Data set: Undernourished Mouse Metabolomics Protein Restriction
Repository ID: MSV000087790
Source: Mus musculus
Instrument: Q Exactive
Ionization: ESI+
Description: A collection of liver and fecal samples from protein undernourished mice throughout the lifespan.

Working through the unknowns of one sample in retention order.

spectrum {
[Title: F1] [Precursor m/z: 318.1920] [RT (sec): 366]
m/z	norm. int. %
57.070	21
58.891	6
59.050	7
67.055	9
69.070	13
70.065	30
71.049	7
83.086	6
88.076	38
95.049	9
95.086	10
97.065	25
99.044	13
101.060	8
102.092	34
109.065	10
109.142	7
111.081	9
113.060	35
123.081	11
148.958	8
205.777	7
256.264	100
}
Ion formula probably C15H28NO6+. The call may need more than this one scan. Confidence 0.62.
Peaks: 123.081 C8H11O+; 113.060 C6H9O2+; 111.081 C7H11O+; 109.065 C7H9O+; 101.060 C5H9O2+; 99.044 C5H7O2+; 97.065 C6H9O+; 95.086 C7H11+; 95.049 C6H7O+; 83.086 C6H11+; 71.049 C4H7O+; 69.070 C5H9+; 67.055 C5H7+; 59.050 C3H7O+; 57.070 C4H9+

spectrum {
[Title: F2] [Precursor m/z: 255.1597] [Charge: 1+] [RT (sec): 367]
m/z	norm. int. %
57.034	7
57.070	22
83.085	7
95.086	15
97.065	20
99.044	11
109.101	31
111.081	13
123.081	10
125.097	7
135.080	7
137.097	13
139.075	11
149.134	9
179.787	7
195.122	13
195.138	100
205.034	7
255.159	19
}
Ion C14H23O4+, likely [M+H]+ of C14H22O4; structure open. Confidence 0.86.
Peaks: 255.159 C14H23O4+ (precursor); 195.138 C12H19O2+ loss of C2H4O2; 139.075 C8H11O2+; 137.097 C9H13O+; 135.080 C9H11O+; 125.097 C8H13O+; 123.081 C8H11O+; 111.081 C7H11O+; 109.101 C8H13+; 99.044 C5H7O2+; 97.065 C6H9O+; 95.086 C7H11+; 83.085 C6H11+; 57.070 C4H9+; 57.034 C3H5O+

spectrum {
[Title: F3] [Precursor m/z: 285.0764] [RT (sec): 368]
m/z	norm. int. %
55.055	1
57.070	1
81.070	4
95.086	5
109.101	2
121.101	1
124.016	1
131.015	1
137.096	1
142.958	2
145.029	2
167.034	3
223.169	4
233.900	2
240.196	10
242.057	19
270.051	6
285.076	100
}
[M+H]+ of C16H12O5, probably Genkwanin, COc1cc(O)c2c(=O)cc(-c3ccc(O)cc3)oc2c1. Confidence 0.89.
Peaks: 285.076 C16H13O5+ (precursor); 270.051 C15H10O5+•; 242.057 C14H10O4+•; 167.034 C8H7O4+; 145.029 C9H5O2+; 55.055 C4H7+
Chance of each structure for C16H12O5 [M+H]+: Genkwanin, COc1cc(O)c2c(=O)cc(-c3ccc(O)cc3)oc2c1, p=89%; 5-hydroxy-2-(3-hydroxyphenyl)-7-methoxychromen-4-one, COc1cc(O)c2c(=O)cc(-c3cccc(O)c3)oc2c1, p=7%; something else, p=4%

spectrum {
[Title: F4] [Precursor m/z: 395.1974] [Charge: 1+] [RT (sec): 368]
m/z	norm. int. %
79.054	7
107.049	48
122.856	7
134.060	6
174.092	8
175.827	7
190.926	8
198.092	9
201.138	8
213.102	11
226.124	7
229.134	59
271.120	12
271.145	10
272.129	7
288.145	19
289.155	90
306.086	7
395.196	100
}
Ion C23H27N2O4+, likely [M+H]+ of C23H26N2O4; structure open. Confidence 0.89.
Peaks: 395.196 C23H27N2O4+ (precursor); 289.155 C16H21N2O3+; 288.145 C16H20N2O3+•; 272.129 C16H18NO3+; 271.145 C16H19N2O2+; 271.120 C16H17NO3+•; 229.134 C14H17N2O+; 213.102 C13H13N2O+; 201.138 C13H17N2+; 198.092 C13H12NO+; 174.092 C11H12NO+; 134.060 C8H8NO+; 107.049 C7H7O+; 79.054 C6H7+

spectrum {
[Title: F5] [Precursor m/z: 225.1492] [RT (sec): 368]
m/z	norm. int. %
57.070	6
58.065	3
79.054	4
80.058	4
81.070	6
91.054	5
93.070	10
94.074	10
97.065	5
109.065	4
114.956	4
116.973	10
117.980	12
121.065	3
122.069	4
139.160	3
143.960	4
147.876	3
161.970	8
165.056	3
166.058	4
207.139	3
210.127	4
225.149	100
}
Ion formula probably C13H21O3+. This scan alone may not settle the call.

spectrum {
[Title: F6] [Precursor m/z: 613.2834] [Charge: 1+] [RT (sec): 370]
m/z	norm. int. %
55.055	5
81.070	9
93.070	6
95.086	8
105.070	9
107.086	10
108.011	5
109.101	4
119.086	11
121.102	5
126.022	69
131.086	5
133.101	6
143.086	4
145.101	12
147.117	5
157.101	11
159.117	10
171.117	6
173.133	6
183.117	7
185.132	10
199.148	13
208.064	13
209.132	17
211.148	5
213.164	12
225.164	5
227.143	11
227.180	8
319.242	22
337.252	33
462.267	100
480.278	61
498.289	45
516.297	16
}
[M+NH4]+ of C26H45NO10S2; a weak lead is 3-Sulfocholyltaurine, CC(CCC(=O)NCCS(=O)(=O)O)C1CCC2C3C(O)CC4CC(OS(=O)(=O)O)CCC4(C)C3CC(O)C12C or something close to it. Class: Steroids and steroid derivatives. Confidence 0.52.
Peaks: 516.297 C26H46NO7S+ loss of H3NO3S; 480.278 C22H42NO10+; 462.267 C22H40NO9+; 227.180 C17H23+; 227.143 C16H19O+; 225.164 C17H21+; 213.164 C16H21+; 211.148 C16H19+; 208.064 C7H14NO4S+; 199.148 C15H19+; 185.132 C14H17+; 183.117 C14H15+; 173.133 C13H17+; 171.117 C13H15+; 159.117 C12H15+; 157.101 C12H13+; 147.117 C11H15+; 145.101 C11H13+; 143.086 C11H11+; 133.101 C10H13+; 131.086 C10H11+; 126.022 C2H8NO3S+; 121.102 C9H13+; 119.086 C9H11+; 109.101 C8H13+; 108.011 C2H6NO2S+; 107.086 C8H11+; 105.070 C8H9+; 95.086 C7H11+; 93.070 C7H9+; 81.070 C6H9+; 55.055 C4H7+
Chance of each structure for C26H45NO10S2 [M+NH4]+: 3-Sulfocholyltaurine, CC(CCC(=O)NCCS(=O)(=O)O)C1CCC2C3C(O)CC4CC(OS(=O)(=O)O)CCC4(C)C3CC(O)C12C, p=26%; CC(CCC(=O)NCCS(=O)(=O)O)C1CCC2C3C(OS(=O)(=O)O)CC4CC(O)CCC4(C)C3CC(O)C12C, p=16%; something else, p=58%

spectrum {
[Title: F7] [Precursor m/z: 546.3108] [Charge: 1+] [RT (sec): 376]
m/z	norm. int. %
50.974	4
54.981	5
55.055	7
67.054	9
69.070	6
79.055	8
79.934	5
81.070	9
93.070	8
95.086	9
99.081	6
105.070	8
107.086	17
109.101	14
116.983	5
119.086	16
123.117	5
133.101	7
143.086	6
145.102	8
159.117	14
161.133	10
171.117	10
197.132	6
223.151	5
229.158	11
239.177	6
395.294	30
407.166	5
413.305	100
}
Ion C27H48NO8S+, likely [M+NH4]+ of C27H44O8S; structure open.

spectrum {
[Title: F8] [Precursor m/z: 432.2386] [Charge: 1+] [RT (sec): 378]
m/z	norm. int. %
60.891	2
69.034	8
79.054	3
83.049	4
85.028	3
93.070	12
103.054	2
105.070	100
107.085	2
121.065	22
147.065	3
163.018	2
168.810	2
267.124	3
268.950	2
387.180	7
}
Ion formula probably C24H34NO6+. Confidence 0.85.
Peaks: 387.180 C22H27O6+ loss of C2H7N; 121.065 C8H9O+; 105.070 C8H9+; 93.070 C7H9+; 83.049 C5H7O+; 69.034 C4H5O+

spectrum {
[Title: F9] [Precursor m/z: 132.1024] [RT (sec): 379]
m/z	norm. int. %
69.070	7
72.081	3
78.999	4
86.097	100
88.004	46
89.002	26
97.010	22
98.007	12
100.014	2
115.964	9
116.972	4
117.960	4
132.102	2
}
Ion C6H14NO2+, likely [M+H]+ of C6H13NO2; structure open. Some main peaks are unassigned, so the spectrum may be mixed.

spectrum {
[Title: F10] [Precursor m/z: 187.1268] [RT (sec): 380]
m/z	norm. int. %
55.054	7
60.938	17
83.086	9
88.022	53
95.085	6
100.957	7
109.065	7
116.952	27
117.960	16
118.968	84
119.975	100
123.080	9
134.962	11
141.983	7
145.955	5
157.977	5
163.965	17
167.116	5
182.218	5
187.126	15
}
Ion formula probably C9H19N2S+. Some main peaks are unassigned, so the spectrum may be mixed.

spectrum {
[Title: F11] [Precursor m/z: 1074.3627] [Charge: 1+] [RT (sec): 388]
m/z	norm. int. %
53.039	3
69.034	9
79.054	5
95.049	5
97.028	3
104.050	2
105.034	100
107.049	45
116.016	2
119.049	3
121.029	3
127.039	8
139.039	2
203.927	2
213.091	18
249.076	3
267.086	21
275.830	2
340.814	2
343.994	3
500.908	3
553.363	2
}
By mass alone: 127.039 C6H7O3+, 107.049 C7H7O+, 69.034 C4H5O+.

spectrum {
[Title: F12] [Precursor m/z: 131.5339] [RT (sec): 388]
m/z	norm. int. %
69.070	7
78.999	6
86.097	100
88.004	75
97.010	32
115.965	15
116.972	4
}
Unknown.

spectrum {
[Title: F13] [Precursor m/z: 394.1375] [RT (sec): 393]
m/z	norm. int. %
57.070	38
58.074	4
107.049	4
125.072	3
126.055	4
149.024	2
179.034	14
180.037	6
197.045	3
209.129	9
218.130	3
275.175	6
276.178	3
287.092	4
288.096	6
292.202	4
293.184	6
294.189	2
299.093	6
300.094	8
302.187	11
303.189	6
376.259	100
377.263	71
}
Ion formula C23H21O6+; adduct and structure open. What was isolated is the M+1 isotope of that ion.

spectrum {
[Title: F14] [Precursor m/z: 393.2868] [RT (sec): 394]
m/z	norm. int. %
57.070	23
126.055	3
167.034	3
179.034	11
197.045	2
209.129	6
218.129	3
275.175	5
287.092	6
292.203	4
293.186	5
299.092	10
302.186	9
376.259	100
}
[M+NH4]+ of C21H33N3O3; best candidate, uncertain: CC(C)(C)C(=O)Nc1cc(NC(=O)C(C)(C)C)cc(NC(=O)C(C)(C)C)c1. Confidence 0.69.
Peaks: 376.259 C21H34N3O3+ loss of NH3; 293.186 C16H25N2O3+; 275.175 C16H23N2O2+; 209.129 C11H17N2O2+; 57.070 C4H9+
Chance of each structure for C21H33N3O3 [M+NH4]+: CC(C)(C)C(=O)Nc1cc(NC(=O)C(C)(C)C)cc(NC(=O)C(C)(C)C)c1, p=69%; CC(C)CC(=O)Nc1cc(NC(=O)C(C)(C)C)cc(NC(=O)C(C)(C)C)c1, p=3%; something else, p=28%

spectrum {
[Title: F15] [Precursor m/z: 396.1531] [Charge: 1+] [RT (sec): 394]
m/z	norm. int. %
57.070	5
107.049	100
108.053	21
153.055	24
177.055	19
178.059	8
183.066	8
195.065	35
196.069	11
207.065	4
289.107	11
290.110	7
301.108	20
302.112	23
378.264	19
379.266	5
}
Formula candidates: C19H23N3NaO5+ 0.09. By mass alone: 153.055 C8H9O3+, 107.049 C7H7O+.

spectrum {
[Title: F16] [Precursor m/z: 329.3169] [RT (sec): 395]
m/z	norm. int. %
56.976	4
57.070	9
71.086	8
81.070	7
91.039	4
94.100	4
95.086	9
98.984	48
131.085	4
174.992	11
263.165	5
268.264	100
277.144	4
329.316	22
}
[M+H]+ of C19H40N2O2; probably N,N-dimethyl-3-(tetradecanoylamino)propan-1-amine oxide, CCCCCCCCCCCCCC(=O)NCCC[N+](C)(C)[O-] or a near isomer. Class: Fatty Acyls. Confidence 0.77.
Peaks: 329.316 C19H41N2O2+ (precursor); 268.264 C17H34NO+ loss of C2H7NO; 131.085 C10H11+; 95.086 C7H11+; 81.070 C6H9+; 71.086 C5H11+; 57.070 C4H9+
Chance of each structure for C19H40N2O2 [M+H]+: N,N-dimethyl-3-(tetradecanoylamino)propan-1-amine oxide, CCCCCCCCCCCCCC(=O)NCCC[N+](C)(C)[O-], p=77%; something else, p=23%
